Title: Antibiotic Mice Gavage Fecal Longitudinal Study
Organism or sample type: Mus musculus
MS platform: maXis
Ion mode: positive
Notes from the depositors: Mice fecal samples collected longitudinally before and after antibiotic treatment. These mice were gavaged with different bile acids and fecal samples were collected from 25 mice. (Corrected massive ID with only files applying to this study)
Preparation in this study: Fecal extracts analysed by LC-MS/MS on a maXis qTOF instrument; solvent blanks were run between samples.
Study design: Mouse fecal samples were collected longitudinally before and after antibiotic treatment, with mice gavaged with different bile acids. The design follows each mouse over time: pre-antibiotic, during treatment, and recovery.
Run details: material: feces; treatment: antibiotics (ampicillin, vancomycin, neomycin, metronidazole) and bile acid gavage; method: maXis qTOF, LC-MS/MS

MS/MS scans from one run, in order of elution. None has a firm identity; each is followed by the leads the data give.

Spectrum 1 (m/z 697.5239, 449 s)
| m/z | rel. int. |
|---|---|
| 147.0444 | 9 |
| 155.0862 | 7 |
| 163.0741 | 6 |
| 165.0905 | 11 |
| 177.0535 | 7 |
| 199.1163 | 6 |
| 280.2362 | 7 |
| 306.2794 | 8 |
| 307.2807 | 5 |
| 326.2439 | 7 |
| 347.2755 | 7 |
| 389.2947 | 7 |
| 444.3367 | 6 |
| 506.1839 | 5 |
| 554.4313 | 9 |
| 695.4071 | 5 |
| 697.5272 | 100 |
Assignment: A weak lead: PE-Cer 35:1;O2, C37H75N2O6P, [M+Na]+. Another ion of the same compound would help confirm this.
Assigned peaks: 147.0444: C9H7O2+ | 155.0862: C12H11+ | 163.0741: C10H11O2+ | 165.0905: C10H13O2+ | 177.0535: C10H9O3+ | 306.2794: C20H36NO+ | 697.5272: C37H75N2NaO6P+ precursor

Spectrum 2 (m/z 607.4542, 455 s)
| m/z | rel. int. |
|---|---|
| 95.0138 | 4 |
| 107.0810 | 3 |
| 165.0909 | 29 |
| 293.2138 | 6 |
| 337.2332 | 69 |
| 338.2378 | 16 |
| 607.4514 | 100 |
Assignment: Tentative composition C34H64NaO7+. This scan alone may not settle the call.
Assigned peaks: 165.0909: C10H13O2+ | 337.2332: C18H34NaO4+ | 607.4514: C34H64NaO7+ precursor

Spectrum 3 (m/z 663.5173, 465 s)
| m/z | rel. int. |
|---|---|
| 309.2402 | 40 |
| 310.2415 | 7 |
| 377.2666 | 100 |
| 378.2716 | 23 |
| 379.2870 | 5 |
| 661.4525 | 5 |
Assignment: Tentative composition C38H72NaO7+.
Assigned peaks: 377.2666: C21H38NaO4+

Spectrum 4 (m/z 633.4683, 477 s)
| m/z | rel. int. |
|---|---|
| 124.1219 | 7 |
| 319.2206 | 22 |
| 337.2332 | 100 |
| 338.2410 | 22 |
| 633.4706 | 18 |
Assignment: Tentative composition C36H66NaO7+.
Structure candidates for C36H66O7 [M+Na]+, most likely first: CCCCCC=CCC(O)C(O)CCCCCCCC(=O)OC(CCCCCCCC(=O)O)C(O)CC=CCCCCC (in silico) (0.06) | CCCCCC=CCC(O)C(O)CCCCCCCC(=O)OC(CC=CCCCCC)C(O)CCCCCCCC(=O)O (in silico) (0.03) | CCCCCCC(O)CC=CCCCCCCC(O)C(=O)OC(CCCCCCC=CCC(O)CCCCCC)C(=O)O (in silico) (0.03) | other (0.88)
Assigned peaks: 337.2332: C18H34NaO4+ | 633.4706: C36H66NaO7+ precursor

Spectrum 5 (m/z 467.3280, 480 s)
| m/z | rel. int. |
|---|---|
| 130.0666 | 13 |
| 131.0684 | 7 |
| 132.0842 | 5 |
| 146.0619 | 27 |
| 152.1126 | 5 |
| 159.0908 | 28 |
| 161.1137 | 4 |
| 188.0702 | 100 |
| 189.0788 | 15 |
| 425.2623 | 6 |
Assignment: A weak lead: FA 18:2 amide of tryptophan, C29H42N2O3, [M+H]+.
Assigned peaks: 159.0908: C10H11N2+ | 188.0702: C11H10NO2+ | 189.0788: C11H11NO2+•

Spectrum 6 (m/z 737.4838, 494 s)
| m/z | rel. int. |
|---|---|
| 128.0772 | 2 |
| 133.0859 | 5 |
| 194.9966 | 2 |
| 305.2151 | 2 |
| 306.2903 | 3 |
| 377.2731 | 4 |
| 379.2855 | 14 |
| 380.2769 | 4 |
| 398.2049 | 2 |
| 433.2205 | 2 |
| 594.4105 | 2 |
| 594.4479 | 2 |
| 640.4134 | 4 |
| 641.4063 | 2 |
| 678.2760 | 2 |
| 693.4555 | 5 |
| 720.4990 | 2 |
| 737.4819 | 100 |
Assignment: Tentative composition C40H66N4NaO7+. Another ion of the same compound would help confirm this.
Assigned peaks: 305.2151: C22H27N+• | 306.2903: C19H36N3+ | 377.2731: C17H37N4O5+ | 640.4134: C36H59NNaO7+ | 737.4819: C40H66N4NaO7+ precursor

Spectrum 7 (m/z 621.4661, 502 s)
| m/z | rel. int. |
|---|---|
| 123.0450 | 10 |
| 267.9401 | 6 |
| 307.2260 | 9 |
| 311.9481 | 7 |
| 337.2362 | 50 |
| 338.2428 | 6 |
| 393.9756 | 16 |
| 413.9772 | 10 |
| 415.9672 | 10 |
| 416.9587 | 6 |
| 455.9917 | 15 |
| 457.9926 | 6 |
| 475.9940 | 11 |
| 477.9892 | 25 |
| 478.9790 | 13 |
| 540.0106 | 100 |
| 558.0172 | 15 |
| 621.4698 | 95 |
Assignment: Tentative composition C35H66NaO7+. This scan alone may not settle the call. Some main peaks are unassigned, so the spectrum may be mixed.

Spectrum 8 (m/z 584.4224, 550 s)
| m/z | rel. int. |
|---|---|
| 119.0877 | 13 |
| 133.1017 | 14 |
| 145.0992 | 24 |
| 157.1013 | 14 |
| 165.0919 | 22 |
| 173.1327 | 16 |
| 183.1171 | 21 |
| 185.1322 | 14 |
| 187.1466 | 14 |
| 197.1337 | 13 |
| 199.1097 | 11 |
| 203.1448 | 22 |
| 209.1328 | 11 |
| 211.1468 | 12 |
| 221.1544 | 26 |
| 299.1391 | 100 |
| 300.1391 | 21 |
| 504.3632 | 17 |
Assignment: Low-mass fragments fit 173.1327 C13H17+, 157.1013 C12H13+, 133.1017 C10H13+.

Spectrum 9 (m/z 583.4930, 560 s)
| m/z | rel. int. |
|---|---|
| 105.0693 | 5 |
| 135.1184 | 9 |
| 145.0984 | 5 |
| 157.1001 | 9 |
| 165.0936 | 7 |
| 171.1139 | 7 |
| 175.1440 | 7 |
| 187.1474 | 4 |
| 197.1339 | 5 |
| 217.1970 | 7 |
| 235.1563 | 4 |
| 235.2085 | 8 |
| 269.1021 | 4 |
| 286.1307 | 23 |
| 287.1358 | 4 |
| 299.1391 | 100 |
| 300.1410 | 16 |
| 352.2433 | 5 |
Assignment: Tentative composition C35H67O6+. Another ion of the same compound would help confirm this. Some main peaks are unassigned, so the spectrum may be mixed.

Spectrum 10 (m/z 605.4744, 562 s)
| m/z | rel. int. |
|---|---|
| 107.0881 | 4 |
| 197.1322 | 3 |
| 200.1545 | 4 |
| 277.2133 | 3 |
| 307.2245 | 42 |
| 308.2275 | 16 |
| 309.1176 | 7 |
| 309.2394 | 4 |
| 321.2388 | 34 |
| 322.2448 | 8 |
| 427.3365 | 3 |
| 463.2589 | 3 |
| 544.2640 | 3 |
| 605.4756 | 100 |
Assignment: Tentative composition C35H66NaO6+. This scan alone may not settle the call.
Assigned peaks: 197.1322: C15H17+ | 277.2133: C16H30NaO2+ | 309.2394: C17H34NaO3+ | 321.2388: C18H34NaO3+ | 427.3365: C23H48NaO5+ | 605.4756: C35H66NaO6+ precursor

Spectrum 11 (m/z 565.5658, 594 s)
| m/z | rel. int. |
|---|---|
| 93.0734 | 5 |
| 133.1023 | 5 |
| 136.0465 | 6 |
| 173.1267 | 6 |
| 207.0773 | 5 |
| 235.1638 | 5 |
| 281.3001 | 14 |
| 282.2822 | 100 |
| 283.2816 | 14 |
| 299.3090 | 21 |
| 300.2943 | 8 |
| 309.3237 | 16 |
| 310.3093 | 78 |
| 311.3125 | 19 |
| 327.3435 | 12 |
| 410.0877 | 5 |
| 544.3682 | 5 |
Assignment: The ion is C36H73N2O2+. This scan alone may not settle the call. Some main peaks are unassigned, so the spectrum may be mixed.

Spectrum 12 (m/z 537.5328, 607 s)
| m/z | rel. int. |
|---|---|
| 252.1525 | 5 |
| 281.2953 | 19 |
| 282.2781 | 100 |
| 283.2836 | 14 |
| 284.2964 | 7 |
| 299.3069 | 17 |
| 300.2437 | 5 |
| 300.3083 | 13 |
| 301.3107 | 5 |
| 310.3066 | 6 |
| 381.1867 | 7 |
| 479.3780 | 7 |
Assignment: C34H69N2O2+; most likely C34H68N2O2 as [M+H]+. No structure assigned. This scan alone may not settle the call.
Structure candidates for C34H68N2O2 [M+H]+, most likely first: N-[2-(hexadecanoylamino)ethyl]hexadecanamide, CCCCCCCCCCCCCCCC(=O)NCCNC(=O)CCCCCCCCCCCCCCC (0.45) | other (0.55)
Assigned peaks: 281.2953: C18H37N2+ | 282.2781: C18H36NO+ | 299.3069: C18H39N2O+

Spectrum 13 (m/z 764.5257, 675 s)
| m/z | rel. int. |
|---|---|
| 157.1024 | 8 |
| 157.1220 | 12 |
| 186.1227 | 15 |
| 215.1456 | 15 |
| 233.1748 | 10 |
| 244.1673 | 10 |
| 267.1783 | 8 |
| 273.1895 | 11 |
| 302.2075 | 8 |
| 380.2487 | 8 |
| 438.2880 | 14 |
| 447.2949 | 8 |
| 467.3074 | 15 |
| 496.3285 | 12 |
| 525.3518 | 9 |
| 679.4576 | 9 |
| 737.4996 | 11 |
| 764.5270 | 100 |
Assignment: Unassigned.

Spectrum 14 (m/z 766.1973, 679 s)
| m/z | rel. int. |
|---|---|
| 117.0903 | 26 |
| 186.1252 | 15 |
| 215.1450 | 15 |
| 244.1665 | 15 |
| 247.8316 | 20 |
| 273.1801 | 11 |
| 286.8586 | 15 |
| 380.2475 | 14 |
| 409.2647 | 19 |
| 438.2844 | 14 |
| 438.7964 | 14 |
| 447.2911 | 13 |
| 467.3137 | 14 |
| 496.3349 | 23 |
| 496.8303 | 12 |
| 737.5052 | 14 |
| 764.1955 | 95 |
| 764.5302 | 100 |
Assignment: Not annotated.

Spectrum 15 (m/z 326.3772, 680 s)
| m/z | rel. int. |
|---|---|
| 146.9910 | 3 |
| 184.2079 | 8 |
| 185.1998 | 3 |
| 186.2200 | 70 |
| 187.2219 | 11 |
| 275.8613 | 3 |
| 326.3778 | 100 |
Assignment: Tentative composition C22H48N+. This scan alone may not settle the call.

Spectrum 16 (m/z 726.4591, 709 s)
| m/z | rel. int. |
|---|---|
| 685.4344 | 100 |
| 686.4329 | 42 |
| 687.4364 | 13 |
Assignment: Formula candidates: C35H68NO14+, score 0.25.
